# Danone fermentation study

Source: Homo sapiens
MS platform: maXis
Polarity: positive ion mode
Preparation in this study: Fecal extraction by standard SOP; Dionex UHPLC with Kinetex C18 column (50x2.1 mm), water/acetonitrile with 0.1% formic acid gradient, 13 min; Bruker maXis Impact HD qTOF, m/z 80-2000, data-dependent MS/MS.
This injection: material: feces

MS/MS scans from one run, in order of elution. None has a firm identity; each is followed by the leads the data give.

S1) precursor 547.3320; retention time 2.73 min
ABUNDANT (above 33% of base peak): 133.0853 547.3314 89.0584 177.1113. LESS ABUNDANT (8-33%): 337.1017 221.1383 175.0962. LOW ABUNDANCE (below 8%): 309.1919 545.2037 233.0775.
Assigned ions: 309.1919 C14H29O7+, 221.1383 C10H21O5+, 177.1113 C8H17O4+, 175.0962 C8H15O4+, 133.0853 C6H13O3+. Tentatively dodecaethylene glycol, OCCOCCOCCOCCOCCOCCOCCOCCOCCOCCOCCOCCO (C24H50O13, [M+H]+). Class: Organooxygen compounds. Confidence 0.68.
Candidates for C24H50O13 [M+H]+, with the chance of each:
- 0.68 dodecaethylene glycol, OCCOCCOCCOCCOCCOCCOCCOCCOCCOCCOCCOCCO
- 0.32 other

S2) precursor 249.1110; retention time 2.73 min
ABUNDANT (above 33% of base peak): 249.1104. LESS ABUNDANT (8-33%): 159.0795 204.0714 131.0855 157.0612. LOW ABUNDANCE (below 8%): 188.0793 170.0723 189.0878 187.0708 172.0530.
Peaks explained: 159.0795 C11H11O+, 131.0855 C10H11+. Tentative composition C14H17O4+.

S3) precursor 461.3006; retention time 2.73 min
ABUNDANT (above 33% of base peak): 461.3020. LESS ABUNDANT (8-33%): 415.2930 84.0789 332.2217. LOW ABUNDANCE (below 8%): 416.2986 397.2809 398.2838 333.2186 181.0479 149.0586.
Main product ions: 415.2930 C25H39N2O3+, 333.2186 C19H29N2O3+, 332.2217 C20H30NO3+, 149.0586 C9H9O2+. Tentative composition C26H41N2O5+.

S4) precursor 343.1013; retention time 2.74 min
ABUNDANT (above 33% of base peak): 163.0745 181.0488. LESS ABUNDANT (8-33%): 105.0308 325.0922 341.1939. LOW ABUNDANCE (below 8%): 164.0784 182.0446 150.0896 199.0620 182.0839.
Fragment formulas: 181.0488 C9H9O4+, 163.0745 C10H11O2+. Tentative composition C15H19O9+. Confidence 0.83.

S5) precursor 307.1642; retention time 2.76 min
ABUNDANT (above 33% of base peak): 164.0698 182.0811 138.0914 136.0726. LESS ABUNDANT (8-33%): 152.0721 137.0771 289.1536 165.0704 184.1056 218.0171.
Main product ions: 182.0811 C9H12NO3+, 164.0698 C9H10NO2+, 138.0914 C8H12NO+. Tentative composition C16H23N2O4+. Confidence 0.78.

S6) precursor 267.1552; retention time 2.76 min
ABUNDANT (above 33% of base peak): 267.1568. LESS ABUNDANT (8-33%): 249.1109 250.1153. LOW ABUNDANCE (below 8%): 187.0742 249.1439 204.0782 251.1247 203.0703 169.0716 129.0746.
Tentative composition C13H24NaO4+. A better scan would help confirm this.

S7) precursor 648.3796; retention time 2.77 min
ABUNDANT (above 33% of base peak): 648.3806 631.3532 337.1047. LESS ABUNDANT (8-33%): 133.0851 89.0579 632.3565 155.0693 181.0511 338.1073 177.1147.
Tentative composition C28H58NO15+. This ion alone may not settle the call. Confidence 0.74.

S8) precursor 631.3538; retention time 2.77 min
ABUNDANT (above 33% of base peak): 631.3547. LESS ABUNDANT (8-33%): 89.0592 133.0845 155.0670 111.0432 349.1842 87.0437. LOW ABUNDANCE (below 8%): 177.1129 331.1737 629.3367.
Main product ions: 349.1842 C16H29O8+, 111.0432 C6H7O2+, 89.0592 C4H9O2+, 87.0437 C4H7O2+. C28H55O15+; most likely C28H54O15 as [M+H]+. No structure assigned.

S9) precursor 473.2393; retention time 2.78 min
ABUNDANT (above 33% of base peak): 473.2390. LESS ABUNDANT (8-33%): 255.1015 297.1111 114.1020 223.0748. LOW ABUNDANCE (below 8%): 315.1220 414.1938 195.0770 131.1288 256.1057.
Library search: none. No confident formula. By mass alone: 131.1288 C5H15N4+, 114.1020 C5H12N3+.

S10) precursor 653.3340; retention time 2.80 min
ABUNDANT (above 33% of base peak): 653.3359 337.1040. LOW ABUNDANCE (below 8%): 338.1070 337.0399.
Tentative composition C28H54NaO15+. This ion alone may not settle the call. Confidence 0.72.

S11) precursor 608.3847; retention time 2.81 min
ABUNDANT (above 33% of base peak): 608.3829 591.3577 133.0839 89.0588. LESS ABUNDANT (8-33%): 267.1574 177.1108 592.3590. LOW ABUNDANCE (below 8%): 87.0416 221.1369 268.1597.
Tentatively HO-PEG13-OH, OCCOCCOCCOCCOCCOCCOCCOCCOCCOCCOCCOCCOCCO (C26H54O14, [M+NH4]+). A better scan would help confirm this. Confidence 0.67.
Candidates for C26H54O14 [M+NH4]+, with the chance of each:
- 0.67 HO-PEG13-OH, OCCOCCOCCOCCOCCOCCOCCOCCOCCOCCOCCOCCOCCO
- 0.33 other

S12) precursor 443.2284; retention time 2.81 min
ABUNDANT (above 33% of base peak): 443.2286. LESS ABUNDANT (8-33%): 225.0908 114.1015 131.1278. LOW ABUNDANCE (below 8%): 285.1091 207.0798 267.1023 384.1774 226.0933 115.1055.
C23H31N4O5+; most likely C23H30N4O5 as [M+H]+. No structure assigned. A better scan would help confirm this. Confidence 0.85.

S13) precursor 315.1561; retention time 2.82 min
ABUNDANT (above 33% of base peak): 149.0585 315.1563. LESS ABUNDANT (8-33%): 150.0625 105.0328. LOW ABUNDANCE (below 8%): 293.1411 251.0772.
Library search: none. No confident formula.

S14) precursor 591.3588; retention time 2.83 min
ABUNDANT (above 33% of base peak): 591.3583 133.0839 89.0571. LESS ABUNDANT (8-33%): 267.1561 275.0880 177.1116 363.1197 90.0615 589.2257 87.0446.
Main product ions: 177.1116 C8H17O4+, 87.0446 C4H7O2+. Composition C26H55O14+; not identified further. Some main peaks are unassigned, so the spectrum may be mixed.

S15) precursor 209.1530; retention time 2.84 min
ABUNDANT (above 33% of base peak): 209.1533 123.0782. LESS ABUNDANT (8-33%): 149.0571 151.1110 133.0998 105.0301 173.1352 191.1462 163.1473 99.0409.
Assigned ions: 163.1473 C12H19+, 151.1110 C10H15O+. Composition C13H21O2+; not identified further.

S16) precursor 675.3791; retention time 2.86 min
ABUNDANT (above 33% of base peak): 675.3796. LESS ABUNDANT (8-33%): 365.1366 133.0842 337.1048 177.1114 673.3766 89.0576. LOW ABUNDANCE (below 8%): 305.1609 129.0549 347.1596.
Composition C30H59O16+; not identified further. This ion alone may not settle the call.

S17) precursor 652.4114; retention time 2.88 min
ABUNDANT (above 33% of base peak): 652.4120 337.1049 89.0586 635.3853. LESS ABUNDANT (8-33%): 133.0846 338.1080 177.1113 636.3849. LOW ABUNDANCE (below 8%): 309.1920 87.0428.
Fragment formulas: 635.3853 C28H59O15+, 89.0586 C4H9O2+. Composition C28H62NO15+; not identified further.

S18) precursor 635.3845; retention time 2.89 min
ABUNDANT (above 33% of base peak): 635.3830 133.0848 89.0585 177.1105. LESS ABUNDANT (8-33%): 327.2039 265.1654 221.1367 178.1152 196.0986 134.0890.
Tentative composition C28H59O15+. A better scan would help confirm this.

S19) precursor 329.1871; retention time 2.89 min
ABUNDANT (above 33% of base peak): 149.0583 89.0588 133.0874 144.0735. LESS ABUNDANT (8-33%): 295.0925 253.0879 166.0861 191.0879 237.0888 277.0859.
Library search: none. No confident formula. By mass alone: 89.0588 C4H9O2+.

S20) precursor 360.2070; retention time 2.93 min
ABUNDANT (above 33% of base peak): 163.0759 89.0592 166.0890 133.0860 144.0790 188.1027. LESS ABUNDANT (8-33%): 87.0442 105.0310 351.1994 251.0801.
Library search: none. No confident formula. By mass alone: 133.0860 C6H13O3+, 89.0592 C4H9O2+, 87.0442 C4H7O2+.

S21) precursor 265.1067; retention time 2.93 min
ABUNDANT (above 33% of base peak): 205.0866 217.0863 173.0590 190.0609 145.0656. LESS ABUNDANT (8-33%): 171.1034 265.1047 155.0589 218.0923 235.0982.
Composition C14H17O5+; not identified further. A better scan would help confirm this. Confidence 0.95.

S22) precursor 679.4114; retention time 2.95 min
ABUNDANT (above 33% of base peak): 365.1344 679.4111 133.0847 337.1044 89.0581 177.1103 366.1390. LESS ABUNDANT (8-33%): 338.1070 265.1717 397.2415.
Composition C30H63O16+; not identified further. A better scan would help confirm this.

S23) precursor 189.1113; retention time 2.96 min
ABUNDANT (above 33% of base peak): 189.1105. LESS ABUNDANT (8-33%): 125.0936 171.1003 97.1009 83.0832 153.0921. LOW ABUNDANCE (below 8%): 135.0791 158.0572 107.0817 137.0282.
Composition C9H17O4+; not identified further. A better scan would help confirm this.

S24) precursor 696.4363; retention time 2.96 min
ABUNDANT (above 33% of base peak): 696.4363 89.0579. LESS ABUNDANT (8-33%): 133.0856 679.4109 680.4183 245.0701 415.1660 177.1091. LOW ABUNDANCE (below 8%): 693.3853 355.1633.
Tentative composition C30H66NO16+. A better scan would help confirm this.

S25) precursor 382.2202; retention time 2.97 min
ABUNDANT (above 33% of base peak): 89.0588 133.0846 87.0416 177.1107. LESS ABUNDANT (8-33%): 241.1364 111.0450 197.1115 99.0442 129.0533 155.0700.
Tentative composition C20H32NO6+. A better scan would help confirm this.

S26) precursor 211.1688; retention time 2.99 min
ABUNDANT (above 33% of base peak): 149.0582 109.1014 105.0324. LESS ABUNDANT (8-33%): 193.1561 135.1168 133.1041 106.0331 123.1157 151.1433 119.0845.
Main product ions: 135.1168 C10H15+, 123.1157 C9H15+, 109.1014 C8H13+. Composition C13H23O2+; not identified further.

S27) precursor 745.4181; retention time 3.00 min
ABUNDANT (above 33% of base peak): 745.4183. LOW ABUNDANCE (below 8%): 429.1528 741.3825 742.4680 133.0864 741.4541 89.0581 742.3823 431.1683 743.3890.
Tentative composition C32H66NaO17+. This ion alone may not settle the call.

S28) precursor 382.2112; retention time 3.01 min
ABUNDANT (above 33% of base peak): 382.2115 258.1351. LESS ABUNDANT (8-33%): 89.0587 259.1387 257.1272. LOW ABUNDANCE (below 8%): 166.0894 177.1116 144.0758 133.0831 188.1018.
C22H28N3O3+; most likely C22H27N3O3 as [M+H]+. No structure assigned. A better scan would help confirm this. Confidence 0.70.

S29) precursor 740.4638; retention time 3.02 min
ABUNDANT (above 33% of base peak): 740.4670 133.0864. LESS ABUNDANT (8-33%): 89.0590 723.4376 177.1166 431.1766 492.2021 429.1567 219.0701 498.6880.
Fragments: 723.4376 C32H67O17+, 133.0864 C6H13O3+, 89.0590 C4H9O2+. Tentative composition C32H70NO17+.

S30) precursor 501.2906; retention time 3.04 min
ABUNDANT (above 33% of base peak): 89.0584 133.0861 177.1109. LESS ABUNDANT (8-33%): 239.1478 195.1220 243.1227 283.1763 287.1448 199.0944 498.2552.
Tentative composition C22H45O12+. A better scan would help confirm this. Confidence 0.73.
